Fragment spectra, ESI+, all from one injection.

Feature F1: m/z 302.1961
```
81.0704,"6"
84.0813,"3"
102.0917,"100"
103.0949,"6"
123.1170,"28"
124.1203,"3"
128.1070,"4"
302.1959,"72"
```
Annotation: [M+H]+ of C15H27NO5; best candidate, uncertain: CC1(C)CC(OC(=O)CCC(=O)O)CC(C)(C)N1CCO. Observed at 51 s.
Possible structures for C15H27NO5 [M+H]+ (probability): CC1(C)CC(OC(=O)CCC(=O)O)CC(C)(C)N1CCO: 0.66 | CC1(C)CC(O)CC(C)(C)N1CCOC(=O)CCC(=O)O: 0.05 | CCON1C(C)(C)CC(OC(=O)CCC(=O)O)CC1(C)C: 0.04 | CC(O)N1C(C)(C)CC(OC(=O)CCC(=O)O)CC1(C)C: 0.03 | other: 0.22
Annotated peaks: 81.0704 = C6H9+ | 102.0917 = C5H12NO+ | 123.1170 = C9H15+ | 302.1959 = precursor

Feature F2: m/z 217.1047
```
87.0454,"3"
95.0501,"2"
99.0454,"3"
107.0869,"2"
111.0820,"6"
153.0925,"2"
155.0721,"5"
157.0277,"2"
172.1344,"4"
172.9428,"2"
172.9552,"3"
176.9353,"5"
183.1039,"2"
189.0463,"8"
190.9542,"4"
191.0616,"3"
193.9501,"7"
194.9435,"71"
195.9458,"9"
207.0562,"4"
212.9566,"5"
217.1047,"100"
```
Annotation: Likely inorganic or metal-containing ion. This scan alone may not settle the call. Observed at 51 s.

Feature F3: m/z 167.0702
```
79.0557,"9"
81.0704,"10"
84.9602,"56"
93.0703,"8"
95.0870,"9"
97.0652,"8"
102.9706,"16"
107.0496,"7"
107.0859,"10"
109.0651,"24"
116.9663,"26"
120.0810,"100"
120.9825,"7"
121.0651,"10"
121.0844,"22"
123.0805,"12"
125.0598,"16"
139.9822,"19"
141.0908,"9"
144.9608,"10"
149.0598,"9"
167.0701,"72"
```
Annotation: Neutral losses: C2H2O to 125.0598, CO2 to 123.0805, C3H2O3 to 81.0704. By mass alone: 125.0598 C7H9O2+, 123.0805 C8H11O+, 121.0651 C8H9O+, 109.0651 C7H9O+, 107.0859 C8H11+, 107.0496 C7H7O+, 97.0652 C6H9O+, 93.0703 C7H9+, 81.0704 C6H9+. Observed at 52 s.

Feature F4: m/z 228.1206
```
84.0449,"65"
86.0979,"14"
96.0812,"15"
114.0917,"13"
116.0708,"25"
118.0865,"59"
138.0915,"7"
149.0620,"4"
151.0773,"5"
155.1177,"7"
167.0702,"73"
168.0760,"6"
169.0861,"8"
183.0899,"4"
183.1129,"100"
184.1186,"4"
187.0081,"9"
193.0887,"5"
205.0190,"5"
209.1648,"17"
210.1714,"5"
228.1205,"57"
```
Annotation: Ion formula C9H19NNaO4+; adduct and structure open. Another ion of the same compound would help confirm this. Observed at 52 s.

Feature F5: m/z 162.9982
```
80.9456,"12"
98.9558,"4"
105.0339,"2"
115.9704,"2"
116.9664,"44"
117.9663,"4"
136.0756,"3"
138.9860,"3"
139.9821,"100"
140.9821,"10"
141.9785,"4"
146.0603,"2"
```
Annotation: Likely inorganic or metal-containing ion. Observed at 52 s.

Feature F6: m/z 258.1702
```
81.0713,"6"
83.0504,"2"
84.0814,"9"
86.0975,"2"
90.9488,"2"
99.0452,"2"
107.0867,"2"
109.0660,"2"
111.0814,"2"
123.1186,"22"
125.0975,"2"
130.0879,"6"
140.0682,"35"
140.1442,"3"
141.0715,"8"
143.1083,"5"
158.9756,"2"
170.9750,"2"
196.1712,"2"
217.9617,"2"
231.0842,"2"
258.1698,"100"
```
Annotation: Ion formula C13H24NO4+; adduct and structure open. This scan alone may not settle the call. Observed at 53 s.

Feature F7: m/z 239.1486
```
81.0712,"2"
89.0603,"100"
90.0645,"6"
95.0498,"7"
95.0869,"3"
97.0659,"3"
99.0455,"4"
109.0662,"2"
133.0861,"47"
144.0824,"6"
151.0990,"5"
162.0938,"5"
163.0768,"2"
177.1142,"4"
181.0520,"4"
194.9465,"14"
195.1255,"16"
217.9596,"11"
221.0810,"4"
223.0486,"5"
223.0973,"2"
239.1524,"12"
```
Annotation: [M+H]+ of C10H22O6, probably pentaethylene glycol, OCCOCCOCCOCCOCCO. Class: Organooxygen compounds. Observed at 53 s.
Possible structures for C10H22O6 [M+H]+ (probability): pentaethylene glycol, OCCOCCOCCOCCOCCO: 0.75 | other: 0.25
Annotated peaks: 89.0603 = C4H9O2+ (*CCOCCO) | 95.0498 = C6H7O+ | 133.0861 = C6H13O3+ (*CCOCCOCCO)

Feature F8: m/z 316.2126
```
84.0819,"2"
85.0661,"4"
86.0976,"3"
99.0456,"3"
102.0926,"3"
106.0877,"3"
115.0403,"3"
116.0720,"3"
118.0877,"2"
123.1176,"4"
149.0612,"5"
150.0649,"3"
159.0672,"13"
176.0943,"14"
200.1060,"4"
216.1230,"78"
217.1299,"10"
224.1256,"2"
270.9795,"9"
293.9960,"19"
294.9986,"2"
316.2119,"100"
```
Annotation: C16H30NO5+; most likely C16H29NO5 as [M+H]+. No structure assigned. This scan alone may not settle the call. Observed at 53 s.
Possible structures for C16H29NO5 [M+H]+ (probability): COC(=O)CCC(=O)OCCN1C(C)(C)CC(O)CC1(C)C: 0.44 | C=C(CC(=O)OC)OOCCN1C(C)(C)CC(O)CC1(C)C: 0.05 | COC(=O)CCC(=O)OCCN1C(C)(C)CCC(O)C1(C)C: 0.03 | other: 0.48
Annotated peaks: 123.1176 = C9H15+ | 159.0672 = C10H9NO+• | 216.1230 = C10H18NO4+ | 316.2119 = precursor

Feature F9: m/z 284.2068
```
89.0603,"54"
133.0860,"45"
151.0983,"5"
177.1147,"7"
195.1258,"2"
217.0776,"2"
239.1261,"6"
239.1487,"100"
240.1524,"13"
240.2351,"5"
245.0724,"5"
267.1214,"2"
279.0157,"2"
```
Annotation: C12H30NO6+; most likely C12H26O6 as [M+NH4]+. No structure assigned. This scan alone may not settle the call. Observed at 53 s.
Annotated peaks: 89.0603 = C4H9O2+ | 133.0860 = C6H13O3+ | 239.1487 = C10H23O6+ (loss of C2H7N)

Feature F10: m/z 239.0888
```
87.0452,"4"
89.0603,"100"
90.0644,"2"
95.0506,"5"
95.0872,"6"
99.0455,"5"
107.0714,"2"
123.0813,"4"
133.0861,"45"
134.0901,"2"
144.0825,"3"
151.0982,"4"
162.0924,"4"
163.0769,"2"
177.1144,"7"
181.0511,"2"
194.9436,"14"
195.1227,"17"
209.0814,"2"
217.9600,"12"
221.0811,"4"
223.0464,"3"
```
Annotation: By mass alone: 133.0861 C6H13O3+, 89.0603 C4H9O2+. Observed at 53 s.

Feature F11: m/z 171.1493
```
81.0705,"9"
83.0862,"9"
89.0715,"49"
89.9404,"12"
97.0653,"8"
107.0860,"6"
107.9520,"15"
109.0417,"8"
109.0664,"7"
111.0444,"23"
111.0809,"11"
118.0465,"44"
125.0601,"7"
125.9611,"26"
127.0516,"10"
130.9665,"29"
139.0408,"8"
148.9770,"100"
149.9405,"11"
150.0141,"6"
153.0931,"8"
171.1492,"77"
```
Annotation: Ion formula probably C9H19N2O+. Much of the strong signal is not assigned to this ion. Observed at 54 s.

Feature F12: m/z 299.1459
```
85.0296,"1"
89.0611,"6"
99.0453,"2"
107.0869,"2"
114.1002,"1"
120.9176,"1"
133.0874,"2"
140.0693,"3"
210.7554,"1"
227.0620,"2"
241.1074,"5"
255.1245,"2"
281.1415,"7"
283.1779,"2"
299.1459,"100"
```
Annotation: Ion formula probably C13H24NaO6+. This scan alone may not settle the call. Observed at 54 s.

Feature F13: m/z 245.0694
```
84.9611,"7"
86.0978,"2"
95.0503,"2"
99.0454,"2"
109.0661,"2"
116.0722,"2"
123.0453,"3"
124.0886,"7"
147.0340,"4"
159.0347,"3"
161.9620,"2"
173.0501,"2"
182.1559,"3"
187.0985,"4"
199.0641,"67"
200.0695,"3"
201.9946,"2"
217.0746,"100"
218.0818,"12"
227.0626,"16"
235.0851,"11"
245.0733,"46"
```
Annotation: Likely metal adduct ion. Observed at 54 s.

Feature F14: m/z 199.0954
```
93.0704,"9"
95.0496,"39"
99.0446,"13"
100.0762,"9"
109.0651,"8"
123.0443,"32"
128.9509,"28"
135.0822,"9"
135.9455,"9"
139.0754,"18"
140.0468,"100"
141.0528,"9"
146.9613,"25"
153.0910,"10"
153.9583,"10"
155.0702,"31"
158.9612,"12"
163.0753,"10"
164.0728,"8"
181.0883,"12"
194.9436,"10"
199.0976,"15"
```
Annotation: C10H15O4+; most likely C10H14O4 as [M+H]+. No structure assigned. This scan alone may not settle the call. Observed at 55 s.
Annotated peaks: 93.0704 = C7H9+ | 95.0496 = C6H7O+ | 99.0446 = C5H7O2+ | 109.0651 = C7H9O+ (loss of C3H6O3) | 123.0443 = C7H7O2+ (loss of C3H8O2) | 139.0754 = C8H11O2+ (loss of C2H4O2) | 140.0468 = C7H8O3+• | 153.0910 = C9H13O2+ (loss of CH2O2) | 155.0702 = C8H11O3+ (loss of C2H4O) | 163.0753 = C10H11O2+ (loss of 2 H2O) | 199.0976 = precursor

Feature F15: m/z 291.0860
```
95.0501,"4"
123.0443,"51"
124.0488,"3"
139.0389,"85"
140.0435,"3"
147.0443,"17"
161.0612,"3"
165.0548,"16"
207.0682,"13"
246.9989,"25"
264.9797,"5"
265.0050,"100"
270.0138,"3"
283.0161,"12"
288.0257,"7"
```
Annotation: [M+H]+ of C15H14O6, probably epicatechin, Oc1cc(O)c2c(c1)OC(c1ccc(O)c(O)c1)C(O)C2. Class: Flavonoids. Observed at 55 s.
Possible structures for C15H14O6 [M+H]+ (probability): epicatechin, Oc1cc(O)c2c(c1)OC(c1ccc(O)c(O)c1)C(O)C2: 0.88 | other: 0.12
Annotated peaks: 123.0443 = C7H7O2+ | 139.0389 = C7H7O3+ | 147.0443 = C9H7O2+ | 165.0548 = C9H9O3+

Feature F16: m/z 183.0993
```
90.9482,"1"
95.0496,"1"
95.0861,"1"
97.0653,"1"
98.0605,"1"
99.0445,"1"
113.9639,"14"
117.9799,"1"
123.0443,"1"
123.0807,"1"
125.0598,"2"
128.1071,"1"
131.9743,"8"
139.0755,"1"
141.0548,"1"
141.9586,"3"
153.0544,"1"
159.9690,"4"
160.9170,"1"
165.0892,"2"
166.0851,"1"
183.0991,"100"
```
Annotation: Ion formula probably C6H11N6O+. This scan alone may not settle the call. Observed at 56 s.

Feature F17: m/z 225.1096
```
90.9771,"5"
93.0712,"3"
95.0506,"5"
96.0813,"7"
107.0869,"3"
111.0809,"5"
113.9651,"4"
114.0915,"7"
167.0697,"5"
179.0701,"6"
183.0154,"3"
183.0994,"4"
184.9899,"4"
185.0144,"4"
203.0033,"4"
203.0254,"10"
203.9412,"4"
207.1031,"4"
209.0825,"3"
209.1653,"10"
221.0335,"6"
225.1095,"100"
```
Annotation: Ion formula probably C10H18NaO4+. Observed at 56 s.

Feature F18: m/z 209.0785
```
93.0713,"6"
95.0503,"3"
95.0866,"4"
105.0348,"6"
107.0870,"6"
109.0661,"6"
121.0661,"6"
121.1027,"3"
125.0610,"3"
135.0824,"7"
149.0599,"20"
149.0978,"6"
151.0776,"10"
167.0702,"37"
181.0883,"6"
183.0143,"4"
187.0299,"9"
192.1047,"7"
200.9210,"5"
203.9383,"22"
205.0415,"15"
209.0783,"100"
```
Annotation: Ion formula probably C9H14NaO4+. This scan alone may not settle the call. Observed at 56 s.

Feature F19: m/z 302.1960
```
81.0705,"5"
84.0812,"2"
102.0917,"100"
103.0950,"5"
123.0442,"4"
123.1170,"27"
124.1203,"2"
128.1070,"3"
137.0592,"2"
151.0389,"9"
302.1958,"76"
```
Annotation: [M+H]+ of C15H27NO5, probably CC1(C)CC(OC(=O)CCC(=O)O)CC(C)(C)N1CCO. Observed at 57 s.
Possible structures for C15H27NO5 [M+H]+ (probability): CC1(C)CC(OC(=O)CCC(=O)O)CC(C)(C)N1CCO: 0.71 | other: 0.29
Annotated peaks: 81.0705 = C6H9+ | 102.0917 = C5H12NO+ | 123.0442 = C7H7O2+ | 123.1170 = C9H15+ | 151.0389 = C8H7O3+ | 302.1958 = precursor

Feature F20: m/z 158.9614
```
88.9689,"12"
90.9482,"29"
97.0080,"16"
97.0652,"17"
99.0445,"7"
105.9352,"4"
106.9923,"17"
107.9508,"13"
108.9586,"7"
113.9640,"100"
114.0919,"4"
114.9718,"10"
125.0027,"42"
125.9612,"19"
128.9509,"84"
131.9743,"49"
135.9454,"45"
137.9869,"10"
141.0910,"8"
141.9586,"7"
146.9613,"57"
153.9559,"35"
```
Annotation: Likely inorganic or metal-containing ion. Observed at 57 s.

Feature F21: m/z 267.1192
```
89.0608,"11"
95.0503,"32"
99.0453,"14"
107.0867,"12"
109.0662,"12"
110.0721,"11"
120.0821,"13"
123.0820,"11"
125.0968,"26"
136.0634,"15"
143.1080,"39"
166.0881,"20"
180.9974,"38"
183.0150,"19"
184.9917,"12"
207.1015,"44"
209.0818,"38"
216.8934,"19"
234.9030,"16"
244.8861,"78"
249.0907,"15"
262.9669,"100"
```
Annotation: By mass alone: 125.0968 C8H13O+. Observed at 57 s.

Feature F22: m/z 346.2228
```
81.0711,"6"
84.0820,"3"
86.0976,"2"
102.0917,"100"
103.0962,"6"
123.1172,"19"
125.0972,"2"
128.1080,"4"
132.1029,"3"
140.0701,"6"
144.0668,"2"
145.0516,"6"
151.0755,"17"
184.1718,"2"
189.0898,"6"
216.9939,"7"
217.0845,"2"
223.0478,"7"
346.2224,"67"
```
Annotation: C17H32NO6+; most likely C17H31NO6 as [M+H]+. No structure assigned. This scan alone may not settle the call. Observed at 57 s.
Possible structures for C17H31NO6 [M+H]+ (probability): CC1(C)CC(O)CC(C)(C)N1CCOC(=O)CCC(=O)OCCO (in silico): 0.13 | COC(=O)CC(OCCN1C(C)(C)CC(O)CC1(C)C)C(=O)OC: 0.04 | other: 0.83
Annotated peaks: 102.0917 = C5H12NO+ | 123.1172 = C9H15+ | 140.0701 = C7H10NO2+ | 151.0755 = C9H11O2+ | 346.2224 = precursor

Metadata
Listed for the study as a whole: Homo sapiens, environmental samples
Acquired on: Orbitrap (Q-Exactive)
Study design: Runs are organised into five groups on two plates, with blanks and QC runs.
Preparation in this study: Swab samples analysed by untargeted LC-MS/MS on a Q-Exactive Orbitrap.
Material: swab
Accession: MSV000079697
